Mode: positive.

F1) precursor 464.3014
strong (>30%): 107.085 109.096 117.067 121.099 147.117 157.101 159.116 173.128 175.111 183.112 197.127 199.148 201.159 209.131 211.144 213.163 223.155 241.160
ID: Ion formula C26H42NO6+; adduct and structure open. This scan alone may not settle the call. tR 1337 s.

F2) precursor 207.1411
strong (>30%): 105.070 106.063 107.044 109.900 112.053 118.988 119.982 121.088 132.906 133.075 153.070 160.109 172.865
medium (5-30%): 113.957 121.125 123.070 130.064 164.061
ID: No confident match or formula. tR 1333 s.

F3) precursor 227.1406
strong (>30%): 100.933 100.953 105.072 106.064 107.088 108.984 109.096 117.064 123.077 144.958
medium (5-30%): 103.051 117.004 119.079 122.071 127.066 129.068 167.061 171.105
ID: Small ions: 103.051 C3H7N2O2+. tR 1332 s.

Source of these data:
Listed for the study as a whole: rat, mouse
MS platform: 6530 QTOF/MS
Preparation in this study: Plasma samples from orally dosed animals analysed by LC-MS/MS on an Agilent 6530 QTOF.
Time: 2 h
Material: plasma
Study: sildenafil oral dosing in vivo data at rat, mouse
